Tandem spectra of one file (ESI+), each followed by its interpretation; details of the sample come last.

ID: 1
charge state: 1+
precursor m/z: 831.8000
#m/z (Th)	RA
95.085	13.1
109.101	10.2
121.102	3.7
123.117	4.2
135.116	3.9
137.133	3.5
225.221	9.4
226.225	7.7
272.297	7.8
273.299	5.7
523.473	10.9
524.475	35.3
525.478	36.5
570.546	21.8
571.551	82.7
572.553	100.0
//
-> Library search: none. Formula: undetermined. Small ions: 109.101 C8H13+, 95.085 C7H11+. Observed at 1649 s.

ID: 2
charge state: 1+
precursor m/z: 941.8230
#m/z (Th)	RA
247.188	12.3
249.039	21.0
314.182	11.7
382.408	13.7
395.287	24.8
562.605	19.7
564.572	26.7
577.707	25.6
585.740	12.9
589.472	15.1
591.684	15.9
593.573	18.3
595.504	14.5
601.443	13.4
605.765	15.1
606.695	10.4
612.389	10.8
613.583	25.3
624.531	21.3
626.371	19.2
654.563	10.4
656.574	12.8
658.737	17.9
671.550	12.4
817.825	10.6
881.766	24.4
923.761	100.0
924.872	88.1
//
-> The ion is C59H109N2O6+. Another ion of the same compound would help confirm this. Observed at 1650 s.

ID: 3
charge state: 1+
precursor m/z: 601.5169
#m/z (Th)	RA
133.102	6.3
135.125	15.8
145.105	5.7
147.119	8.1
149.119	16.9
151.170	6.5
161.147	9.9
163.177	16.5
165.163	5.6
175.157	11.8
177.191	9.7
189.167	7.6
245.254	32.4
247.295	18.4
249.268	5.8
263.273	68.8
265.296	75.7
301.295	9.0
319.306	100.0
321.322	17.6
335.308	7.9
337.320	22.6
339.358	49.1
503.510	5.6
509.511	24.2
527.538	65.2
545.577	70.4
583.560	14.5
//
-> Tentative composition C39H69O4+. Much of the strong signal is not assigned to this ion. Observed at 1651 s.

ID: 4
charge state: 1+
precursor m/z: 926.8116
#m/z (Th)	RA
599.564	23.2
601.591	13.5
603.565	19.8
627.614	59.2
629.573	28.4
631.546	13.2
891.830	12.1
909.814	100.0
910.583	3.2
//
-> The ion is C59H108NO6+. A better scan would help confirm this. Observed at 1654 s.
Peaks:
- 601.591 C41H77O2+
- 909.814 C59H107NO5+•

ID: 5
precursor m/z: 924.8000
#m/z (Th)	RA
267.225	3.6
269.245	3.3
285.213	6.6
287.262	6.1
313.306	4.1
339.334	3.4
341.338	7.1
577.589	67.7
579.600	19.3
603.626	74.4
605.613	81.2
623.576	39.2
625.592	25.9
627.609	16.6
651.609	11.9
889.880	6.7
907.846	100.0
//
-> The ion is C59H106NO6+. Class: Glycerolipids. A better scan would help confirm this. Observed at 1655 s.
Peaks:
- 577.589 C39H77O2+
- 623.576 C43H75O2+
- 625.592 C43H77O2+
- 627.609 C43H79O2+
- 651.609 C45H79O2+

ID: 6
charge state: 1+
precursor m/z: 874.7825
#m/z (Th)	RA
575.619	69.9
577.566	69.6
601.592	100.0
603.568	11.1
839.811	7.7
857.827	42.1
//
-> Tentative composition C55H104NO6+. A better scan would help confirm this. Observed at 1656 s.

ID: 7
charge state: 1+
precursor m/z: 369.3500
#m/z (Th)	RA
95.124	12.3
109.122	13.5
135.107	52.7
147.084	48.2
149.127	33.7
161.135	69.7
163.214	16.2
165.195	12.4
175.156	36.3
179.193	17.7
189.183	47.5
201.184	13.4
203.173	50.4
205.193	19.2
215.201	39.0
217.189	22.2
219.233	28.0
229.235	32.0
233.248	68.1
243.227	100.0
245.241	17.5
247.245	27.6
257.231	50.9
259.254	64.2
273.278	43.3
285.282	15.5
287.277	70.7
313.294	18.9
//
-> The ion is C27H45+. A better scan would help confirm this. Much of the strong signal is not assigned to this ion. Observed at 1659 s.

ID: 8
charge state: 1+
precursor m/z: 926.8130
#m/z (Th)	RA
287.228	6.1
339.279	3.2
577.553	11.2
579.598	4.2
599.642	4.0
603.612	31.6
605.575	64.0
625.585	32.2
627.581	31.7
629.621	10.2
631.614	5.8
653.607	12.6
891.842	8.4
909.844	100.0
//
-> Tentative composition C59H108NO6+. Observed at 1666 s.

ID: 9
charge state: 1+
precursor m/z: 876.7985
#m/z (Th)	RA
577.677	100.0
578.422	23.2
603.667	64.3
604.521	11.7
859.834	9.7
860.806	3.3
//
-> The ion is C55H106NO6+. A better scan would help confirm this. Observed at 1671 s.

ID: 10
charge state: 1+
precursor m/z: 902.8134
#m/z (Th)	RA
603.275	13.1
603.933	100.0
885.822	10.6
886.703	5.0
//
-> The ion is C57H108NO6+. Much of the strong signal is not assigned to this ion. Observed at 1671 s.

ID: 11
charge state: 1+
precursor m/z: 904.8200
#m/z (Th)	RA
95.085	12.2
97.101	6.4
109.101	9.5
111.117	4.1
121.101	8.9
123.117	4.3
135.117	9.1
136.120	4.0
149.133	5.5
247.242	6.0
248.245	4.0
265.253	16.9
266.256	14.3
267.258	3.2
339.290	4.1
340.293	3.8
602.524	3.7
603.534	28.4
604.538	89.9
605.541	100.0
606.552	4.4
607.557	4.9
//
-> The ion is C57H108NO6+. What was isolated is the M+2 isotope of that ion. Observed at 1674 s.

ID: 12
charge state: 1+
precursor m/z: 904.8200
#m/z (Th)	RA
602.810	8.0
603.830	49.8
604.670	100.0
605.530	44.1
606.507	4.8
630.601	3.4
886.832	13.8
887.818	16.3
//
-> Tentative composition C57H108NO6+. What was isolated is the M+2 isotope of that ion. Observed at 1674 s.

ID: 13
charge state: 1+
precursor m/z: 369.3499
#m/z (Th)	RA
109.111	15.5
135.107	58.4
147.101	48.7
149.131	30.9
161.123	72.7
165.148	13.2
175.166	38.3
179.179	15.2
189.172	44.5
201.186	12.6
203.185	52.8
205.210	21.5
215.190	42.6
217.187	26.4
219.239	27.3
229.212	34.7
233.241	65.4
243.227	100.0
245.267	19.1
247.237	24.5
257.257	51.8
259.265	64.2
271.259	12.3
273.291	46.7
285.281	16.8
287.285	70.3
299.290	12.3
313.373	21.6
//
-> Tentative composition C27H45+. A better scan would help confirm this. Much of the strong signal is not assigned to this ion. Observed at 1676 s.

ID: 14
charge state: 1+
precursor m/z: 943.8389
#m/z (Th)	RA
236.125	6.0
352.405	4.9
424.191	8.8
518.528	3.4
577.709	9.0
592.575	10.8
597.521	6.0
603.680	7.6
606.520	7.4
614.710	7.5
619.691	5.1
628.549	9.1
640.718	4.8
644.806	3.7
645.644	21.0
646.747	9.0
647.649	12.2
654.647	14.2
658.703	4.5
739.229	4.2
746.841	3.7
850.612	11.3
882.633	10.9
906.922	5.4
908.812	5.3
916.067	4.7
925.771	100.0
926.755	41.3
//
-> Tentative composition C59H111N2O6+. Another ion of the same compound would help confirm this. Observed at 1676 s.

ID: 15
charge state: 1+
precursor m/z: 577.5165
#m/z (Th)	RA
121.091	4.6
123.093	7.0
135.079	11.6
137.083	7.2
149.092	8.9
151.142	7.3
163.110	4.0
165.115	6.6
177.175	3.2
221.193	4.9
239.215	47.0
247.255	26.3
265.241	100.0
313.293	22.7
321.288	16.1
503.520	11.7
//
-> The ion is C37H69O4+. A better scan would help confirm this. Much of the strong signal is not assigned to this ion. Observed at 1677 s.

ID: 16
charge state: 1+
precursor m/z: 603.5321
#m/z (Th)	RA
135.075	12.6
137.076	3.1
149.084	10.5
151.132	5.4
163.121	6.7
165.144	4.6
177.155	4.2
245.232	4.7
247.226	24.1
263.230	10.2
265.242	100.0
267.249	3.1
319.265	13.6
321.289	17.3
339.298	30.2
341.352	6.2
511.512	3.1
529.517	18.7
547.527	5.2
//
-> Tentative composition C39H71O4+. Much of the strong signal is not assigned to this ion. Observed at 1677 s.

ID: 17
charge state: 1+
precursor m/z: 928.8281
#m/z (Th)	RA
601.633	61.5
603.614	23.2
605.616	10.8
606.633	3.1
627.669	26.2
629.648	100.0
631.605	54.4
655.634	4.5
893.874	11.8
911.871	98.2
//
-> Tentative composition C59H110NO6+. Observed at 1679 s.

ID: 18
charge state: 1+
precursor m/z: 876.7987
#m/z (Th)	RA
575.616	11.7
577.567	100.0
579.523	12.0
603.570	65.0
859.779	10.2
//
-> The ion is C55H106NO6+. A better scan would help confirm this. Observed at 1683 s.

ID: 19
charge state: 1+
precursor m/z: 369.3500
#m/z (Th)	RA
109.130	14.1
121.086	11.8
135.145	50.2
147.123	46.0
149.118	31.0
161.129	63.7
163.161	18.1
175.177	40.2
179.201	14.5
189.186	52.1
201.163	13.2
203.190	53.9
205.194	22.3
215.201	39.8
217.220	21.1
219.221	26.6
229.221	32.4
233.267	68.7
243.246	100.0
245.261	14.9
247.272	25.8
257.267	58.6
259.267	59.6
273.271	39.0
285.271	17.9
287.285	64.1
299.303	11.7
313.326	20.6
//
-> Tentative composition C27H45+. A better scan would help confirm this. Much of the strong signal is not assigned to this ion. Observed at 1685 s.

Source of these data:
Species: Homo sapiens
Instrument: LTQ Velos ETD
Clinical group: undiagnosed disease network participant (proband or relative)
Method: LC-MS/MS lipidomics, positive mode
Material: blood plasma
Project: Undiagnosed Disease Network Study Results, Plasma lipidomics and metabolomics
